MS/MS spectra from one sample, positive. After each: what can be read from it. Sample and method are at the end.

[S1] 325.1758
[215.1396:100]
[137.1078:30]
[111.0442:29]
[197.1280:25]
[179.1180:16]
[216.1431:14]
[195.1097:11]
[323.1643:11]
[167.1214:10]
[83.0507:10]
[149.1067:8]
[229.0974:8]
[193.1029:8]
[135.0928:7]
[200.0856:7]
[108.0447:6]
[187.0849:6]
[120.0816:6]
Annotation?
Losses from the precursor: C6H10O4 to 179.1180. Fragments with one fitting formula: 137.1078 C8H13N2+, 120.0816 C8H10N+. Ranked ion formulas (unconfirmed): C16H25N2O5+ (score 0.20, explains 74%). RT 3.4 min.

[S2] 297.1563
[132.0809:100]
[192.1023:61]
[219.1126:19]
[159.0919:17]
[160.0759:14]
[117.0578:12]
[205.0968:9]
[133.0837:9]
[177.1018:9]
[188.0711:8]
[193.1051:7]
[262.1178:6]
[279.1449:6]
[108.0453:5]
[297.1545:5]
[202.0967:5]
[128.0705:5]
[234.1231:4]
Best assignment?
Best ion formula, uncertain: C13H21N4O4+. (p = 0.58). RT 3.4 min.
Assigned peaks: 108.0453 C6H6NO+; 117.0578 C8H7N+•; 128.0705 C6H10NO2+; 132.0809 C9H10N+; 159.0919 C10H11N2+; 160.0759 C10H10NO+; 177.1018 C10H13N2O+; 188.0711 C11H10NO2+; 192.1023 C11H14NO2+; 202.0967 C11H12N3O+; 205.0968 C11H13N2O2+; 219.1126 C12H15N2O2+; 234.1231 C12H16N3O2+; 262.1178 C13H16N3O3+; 279.1449 C13H19N4O3+; 297.1545 C13H21N4O4+ precursor
Ranked candidates for C13H20N4O4 [M+H]+: COC(=O)C(CCCNC(=N)N)n1c(C=O)ccc1CO (in silico) 0.15; none of these 0.85

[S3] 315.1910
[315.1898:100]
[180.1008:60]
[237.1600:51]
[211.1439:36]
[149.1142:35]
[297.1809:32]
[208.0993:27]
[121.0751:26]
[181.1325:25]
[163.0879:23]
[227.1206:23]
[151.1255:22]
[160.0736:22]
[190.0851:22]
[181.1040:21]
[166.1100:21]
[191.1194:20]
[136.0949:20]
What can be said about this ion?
Losses from the precursor: H2O to 297.1809. Ranked ion formulas (unconfirmed): C15H27N2O5+ (score 0.63, explains 53%). Top candidate: [M+H]+ of C15H26N2O5. Assuming C15H27N2O5+: fragment formulas: 297.1809 C15H25N2O4+, 237.1600 C13H21N2O2+, 211.1439 C11H19N2O2+, 181.1325 C10H17N2O+, 180.1008 C10H14NO2+, 121.0751 C7H9N2+. RT 3.4 min.

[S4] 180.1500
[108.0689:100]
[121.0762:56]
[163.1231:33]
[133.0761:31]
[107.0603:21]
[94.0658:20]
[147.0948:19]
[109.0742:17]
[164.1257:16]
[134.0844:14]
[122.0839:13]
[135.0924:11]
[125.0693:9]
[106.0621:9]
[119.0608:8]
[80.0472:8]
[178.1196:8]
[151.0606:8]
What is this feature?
Ion C10H18N3+, likely [M+H]+ of C10H17N3; structure open. (p = 0.84). RT 3.5 min.
Assigned peaks: 94.0658 C6H8N+; 107.0603 C6H7N2+; 108.0689 C6H8N2+•; 121.0762 C7H9N2+; 122.0839 C7H10N2+•; 134.0844 C8H10N2+•; 163.1231 C10H15N2+

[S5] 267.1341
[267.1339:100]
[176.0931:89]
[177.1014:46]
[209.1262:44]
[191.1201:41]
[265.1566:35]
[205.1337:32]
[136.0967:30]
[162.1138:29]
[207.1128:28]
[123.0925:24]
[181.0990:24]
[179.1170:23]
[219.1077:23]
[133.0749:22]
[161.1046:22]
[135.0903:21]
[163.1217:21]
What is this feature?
Best ion formula, uncertain: C13H19N2O4+. This ion alone may not settle the call. (p = 0.65). RT 3.5 min.
Assigned peaks: 123.0925 C7H11N2+; 133.0749 C8H9N2+; 136.0967 C5H14NO3+; 162.1138 C10H14N2+•; 163.1217 C10H15N2+; 176.0931 C10H12N2O+•; 177.1014 C10H13N2O+; 179.1170 C10H15N2O+; 205.1337 C12H17N2O+; 207.1128 C11H15N2O2+; 267.1339 C13H19N2O4+ precursor

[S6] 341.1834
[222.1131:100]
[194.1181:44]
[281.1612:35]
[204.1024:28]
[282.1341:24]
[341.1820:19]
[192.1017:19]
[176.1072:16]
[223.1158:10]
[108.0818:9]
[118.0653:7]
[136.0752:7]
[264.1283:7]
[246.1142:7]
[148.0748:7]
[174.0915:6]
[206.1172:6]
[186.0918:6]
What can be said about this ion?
Losses from the precursor: C2H4O2 to 281.1612. Fragments with one fitting formula: 118.0653 C8H8N+, 108.0818 C7H10N+. Ranked ion formulas (unconfirmed): C15H25N4O5+ (score 0.30, explains 96%). RT 3.5 min.

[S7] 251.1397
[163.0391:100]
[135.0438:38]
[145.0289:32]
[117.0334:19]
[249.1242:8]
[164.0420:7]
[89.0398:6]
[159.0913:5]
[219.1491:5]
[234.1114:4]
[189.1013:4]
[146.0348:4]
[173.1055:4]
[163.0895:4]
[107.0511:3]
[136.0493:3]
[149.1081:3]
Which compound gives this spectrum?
[M+H]+ of C13H18N2O3; best candidate, uncertain: Caffeoyl putrescin, NCCCCNC(=O)C=Cc1ccc(O)c(O)c1. (p = 0.61). RT 3.5 min.
Assigned peaks: 117.0334 C8H5O+; 135.0438 C8H7O2+; 159.0913 C10H11N2+; 163.0391 C9H7O3+; 189.1013 C11H13N2O+; 234.1114 C13H16NO3+
Ranked candidates for C13H18N2O3 [M+H]+: Caffeoyl putrescin, NCCCCNC(=O)C=Cc1ccc(O)c(O)c1 0.61; none of these 0.39

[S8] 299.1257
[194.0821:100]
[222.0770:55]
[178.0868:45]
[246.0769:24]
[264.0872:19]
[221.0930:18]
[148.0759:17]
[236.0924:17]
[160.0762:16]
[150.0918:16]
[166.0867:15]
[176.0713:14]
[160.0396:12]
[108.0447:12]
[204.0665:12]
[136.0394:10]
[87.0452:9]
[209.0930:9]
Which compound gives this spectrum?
Best ion formula, uncertain: C13H19N2O6+. (p = 0.81). RT 3.5 min.
Assigned peaks: 87.0452 C4H7O2+; 108.0447 C6H6NO+; 136.0394 C7H6NO2+; 148.0759 C9H10NO+; 150.0918 C9H12NO+; 160.0396 C9H6NO2+; 160.0762 C10H10NO+; 166.0867 C9H12NO2+; 176.0713 C10H10NO2+; 178.0868 C10H12NO2+; 194.0821 C10H12NO3+; 204.0665 C11H10NO3+; 209.0930 C10H13N2O3+; 221.0930 C11H13N2O3+; 222.0770 C11H12NO4+; 236.0924 C12H14NO4+; 246.0769 C13H12NO4+; 264.0872 C13H14NO5+

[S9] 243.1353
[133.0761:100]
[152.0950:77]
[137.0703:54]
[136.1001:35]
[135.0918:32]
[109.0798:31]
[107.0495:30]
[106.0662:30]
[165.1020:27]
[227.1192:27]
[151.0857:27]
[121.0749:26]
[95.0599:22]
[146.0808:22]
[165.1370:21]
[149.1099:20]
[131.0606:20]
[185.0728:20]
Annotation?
Ion C11H19N2O4+, likely [M+H]+ of C11H18N2O4; structure open. A better scan would help confirm this. (p = 0.88). RT 3.6 min.
Assigned peaks: 95.0599 C5H7N2+; 106.0662 C7H8N+; 107.0495 C7H7O+; 121.0749 C7H9N2+; 131.0606 C8H7N2+; 133.0761 C8H9N2+; 136.1001 C8H12N2+•; 137.0703 C7H9N2O+; 146.0808 C6H12NO3+; 151.0857 C8H11N2O+; 152.0950 C8H12N2O+•; 165.1020 C9H13N2O+

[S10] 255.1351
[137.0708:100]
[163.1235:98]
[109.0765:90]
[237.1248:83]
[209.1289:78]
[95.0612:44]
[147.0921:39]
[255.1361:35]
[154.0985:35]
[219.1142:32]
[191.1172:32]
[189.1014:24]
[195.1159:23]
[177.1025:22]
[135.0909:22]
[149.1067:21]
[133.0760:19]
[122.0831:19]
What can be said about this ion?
Best ion formula, uncertain: C12H19N2O4+. (p = 0.72). RT 3.6 min.
Assigned peaks: 95.0612 C5H7N2+; 109.0765 C6H9N2+; 122.0831 C7H10N2+•; 133.0760 C8H9N2+; 137.0708 C7H9N2O+; 149.1067 C9H13N2+; 163.1235 C10H15N2+; 177.1025 C10H13N2O+; 189.1014 C11H13N2O+; 191.1172 C11H15N2O+; 209.1289 C11H17N2O2+; 219.1142 C12H15N2O2+; 237.1248 C12H17N2O3+; 255.1361 C12H19N2O4+ precursor

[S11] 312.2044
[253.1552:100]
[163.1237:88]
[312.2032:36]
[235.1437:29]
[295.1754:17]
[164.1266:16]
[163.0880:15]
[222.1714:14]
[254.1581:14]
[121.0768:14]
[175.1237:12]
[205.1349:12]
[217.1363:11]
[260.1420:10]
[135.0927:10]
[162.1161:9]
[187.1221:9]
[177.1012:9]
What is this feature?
Best ion formula, uncertain: C14H26N5O3+. (p = 0.59). RT 3.7 min.
Assigned peaks: 121.0768 C7H9N2+; 163.1237 C10H15N2+; 175.1237 C11H15N2+; 177.1012 C10H13N2O+; 187.1221 C12H15N2+; 205.1349 C12H17N2O+; 222.1714 C11H20N5+; 235.1437 C13H19N2O2+; 253.1552 C13H21N2O3+; 295.1754 C14H23N4O3+; 312.2032 C14H26N5O3+ precursor

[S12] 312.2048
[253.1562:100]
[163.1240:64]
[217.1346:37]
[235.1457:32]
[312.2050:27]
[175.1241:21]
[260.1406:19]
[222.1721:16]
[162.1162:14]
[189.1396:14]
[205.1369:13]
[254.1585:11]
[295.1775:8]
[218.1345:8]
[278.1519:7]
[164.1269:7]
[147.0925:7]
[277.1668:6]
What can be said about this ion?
Best ion formula, uncertain: C14H26N5O3+. (p = 0.59). RT 3.7 min.
Assigned peaks: 162.1162 C10H14N2+•; 163.1240 C10H15N2+; 175.1241 C11H15N2+; 189.1396 C12H17N2+; 217.1346 C13H17N2O+; 222.1721 C11H20N5+; 235.1457 C13H19N2O2+; 253.1562 C13H21N2O3+; 277.1668 C14H21N4O2+; 295.1775 C14H23N4O3+; 312.2050 C14H26N5O3+ precursor

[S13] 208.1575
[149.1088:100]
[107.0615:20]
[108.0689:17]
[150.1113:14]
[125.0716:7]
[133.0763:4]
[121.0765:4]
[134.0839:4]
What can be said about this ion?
Ion C10H18N5+, likely [M+H]+ of C10H17N5; structure open. RT 3.8 min.

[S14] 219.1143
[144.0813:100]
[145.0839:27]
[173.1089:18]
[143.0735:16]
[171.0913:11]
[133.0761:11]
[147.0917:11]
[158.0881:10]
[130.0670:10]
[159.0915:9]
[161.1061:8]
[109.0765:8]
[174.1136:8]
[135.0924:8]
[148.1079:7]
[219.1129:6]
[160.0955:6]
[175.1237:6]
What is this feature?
Best ion formula, uncertain: C12H15N2O2+. (p = 0.57). RT 3.8 min.
Assigned peaks: 109.0765 C6H9N2+; 133.0761 C8H9N2+; 143.0735 C10H9N+•; 144.0813 C10H10N+; 159.0915 C10H11N2+; 161.1061 C10H13N2+; 171.0913 C11H11N2+; 175.1237 C11H15N2+; 219.1129 C12H15N2O2+ precursor

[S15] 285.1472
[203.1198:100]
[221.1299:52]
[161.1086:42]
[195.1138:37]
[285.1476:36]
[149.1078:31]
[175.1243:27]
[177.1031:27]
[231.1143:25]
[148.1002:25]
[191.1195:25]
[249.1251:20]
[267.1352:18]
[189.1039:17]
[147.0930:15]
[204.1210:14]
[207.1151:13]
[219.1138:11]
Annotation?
Losses from the precursor: H2O to 267.1352, 2 H2O to 249.1251, 3 H2O to 231.1143, CH2O2 + H2O to 221.1299. Ranked ion formulas (unconfirmed): C11H26O6P+ (score 0.28, explains 93%). RT 4.0 min.

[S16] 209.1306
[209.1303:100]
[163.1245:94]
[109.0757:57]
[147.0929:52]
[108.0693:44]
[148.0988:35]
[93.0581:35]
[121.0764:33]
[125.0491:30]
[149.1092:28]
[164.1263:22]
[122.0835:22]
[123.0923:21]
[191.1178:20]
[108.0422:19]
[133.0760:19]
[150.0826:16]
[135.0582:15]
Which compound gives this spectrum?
Losses from the precursor: CH2O2 to 163.1245, C2H4O2 to 149.1092. Fragments with one fitting formula: 123.0923 C7H11N2+. RT 4.0 min.

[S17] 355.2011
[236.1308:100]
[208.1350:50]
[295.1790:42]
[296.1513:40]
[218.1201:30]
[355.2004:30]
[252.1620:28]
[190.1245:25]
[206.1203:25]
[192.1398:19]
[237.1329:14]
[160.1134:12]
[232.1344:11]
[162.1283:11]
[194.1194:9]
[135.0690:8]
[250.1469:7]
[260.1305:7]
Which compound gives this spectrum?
Best ion formula, uncertain: C21H27N2O3+. (p = 0.88). RT 4.1 min.
Assigned peaks: 162.1283 C11H16N+; 232.1344 C14H18NO2+; 236.1308 C16H16N2+•; 252.1620 C17H20N2+•; 295.1790 C19H23N2O+; 296.1513 C18H20N2O2+•; 355.2004 C21H27N2O3+ precursor

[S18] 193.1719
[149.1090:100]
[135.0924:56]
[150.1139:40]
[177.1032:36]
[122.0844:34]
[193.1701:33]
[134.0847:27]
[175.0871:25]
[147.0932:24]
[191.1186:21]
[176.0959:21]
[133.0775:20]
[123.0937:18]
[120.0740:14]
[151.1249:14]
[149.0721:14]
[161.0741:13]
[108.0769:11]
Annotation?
Losses from the precursor: C3H6 to 151.1249. RT 4.2 min.

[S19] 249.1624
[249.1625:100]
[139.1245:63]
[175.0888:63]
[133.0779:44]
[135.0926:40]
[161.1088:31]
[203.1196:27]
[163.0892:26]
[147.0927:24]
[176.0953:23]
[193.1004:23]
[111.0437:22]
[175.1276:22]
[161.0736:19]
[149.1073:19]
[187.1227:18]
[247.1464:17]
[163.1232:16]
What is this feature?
Losses from the precursor: C2H6O to 203.1196, C4H8 to 193.1004. RT 4.2 min.

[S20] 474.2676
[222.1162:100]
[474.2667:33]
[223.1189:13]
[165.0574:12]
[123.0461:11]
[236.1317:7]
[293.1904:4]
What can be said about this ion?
Ranked ion formulas (unconfirmed): C27H40NO4S+ (score 0.73, explains 94%). Top candidate: [M+H]+ of C27H39NO4S. Assuming C27H40NO4S+: main product ions: 236.1317 C10H22NO3S+, 222.1162 C9H20NO3S+, 165.0574 C6H13O3S+, 123.0461 C4H11O2S+. RT 4.4 min.

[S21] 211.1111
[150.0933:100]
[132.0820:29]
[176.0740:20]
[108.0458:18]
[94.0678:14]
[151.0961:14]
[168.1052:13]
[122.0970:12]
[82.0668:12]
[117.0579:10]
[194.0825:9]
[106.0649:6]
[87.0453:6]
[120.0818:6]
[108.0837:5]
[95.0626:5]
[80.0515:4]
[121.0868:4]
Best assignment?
Losses from the precursor: H2O + NH3 to 176.0740, HNCO to 168.1052. RT 4.4 min.

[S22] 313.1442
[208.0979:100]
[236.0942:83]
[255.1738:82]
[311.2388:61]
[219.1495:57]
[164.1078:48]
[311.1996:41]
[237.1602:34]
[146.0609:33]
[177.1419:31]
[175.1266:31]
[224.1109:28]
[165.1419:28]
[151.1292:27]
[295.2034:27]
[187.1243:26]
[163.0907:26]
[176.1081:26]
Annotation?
Fragments with one fitting formula: 164.1078 C10H14NO+. RT 4.4 min.

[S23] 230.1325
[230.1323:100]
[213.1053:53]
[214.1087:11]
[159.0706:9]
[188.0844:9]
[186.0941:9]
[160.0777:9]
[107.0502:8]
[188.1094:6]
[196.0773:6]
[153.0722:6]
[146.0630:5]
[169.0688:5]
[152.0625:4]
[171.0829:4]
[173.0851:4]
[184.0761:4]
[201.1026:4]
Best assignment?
Losses from the precursor: NH3 to 213.1053, C3H6 to 188.0844. Ranked ion formulas (unconfirmed): C10H20N3OS+ (score 0.90, explains 65%). Top candidate: [M+H]+ of C10H19N3OS. Assuming C10H20N3OS+: fragments: 213.1053 C10H17N2OS+, 188.1094 C9H18NOS+, 188.0844 C7H14N3OS+, 186.0941 C9H16NOS+, 171.0829 C9H15OS+, 169.0688 C9H13OS+, 153.0722 C9H13S+, 146.0630 C6H12NOS+, 107.0502 C7H7O+. RT 4.4 min.

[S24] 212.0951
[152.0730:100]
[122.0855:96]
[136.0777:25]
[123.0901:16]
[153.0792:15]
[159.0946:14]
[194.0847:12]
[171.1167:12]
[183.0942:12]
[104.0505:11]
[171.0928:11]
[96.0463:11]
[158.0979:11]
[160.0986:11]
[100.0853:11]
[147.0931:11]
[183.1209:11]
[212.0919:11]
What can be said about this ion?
Losses from the precursor: H2O to 194.0847, C2H4O2 to 152.0730. Fragments with one fitting formula: 104.0505 C7H6N+. RT 4.5 min.

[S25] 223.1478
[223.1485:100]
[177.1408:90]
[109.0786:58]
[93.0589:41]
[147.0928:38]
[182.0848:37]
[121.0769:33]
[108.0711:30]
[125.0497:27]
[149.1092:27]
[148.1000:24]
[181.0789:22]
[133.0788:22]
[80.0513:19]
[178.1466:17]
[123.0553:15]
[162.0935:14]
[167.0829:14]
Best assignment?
Unknown. RT 4.5 min.

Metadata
Organism: Solanum tuberosum
Instrument: maXis Impact
Sample: flesh color: White; material: potato tuber; strain: Russet Burbank; method: C18 reversed-phase, positive polarity, maXis Impact; treatment: Chips
Study: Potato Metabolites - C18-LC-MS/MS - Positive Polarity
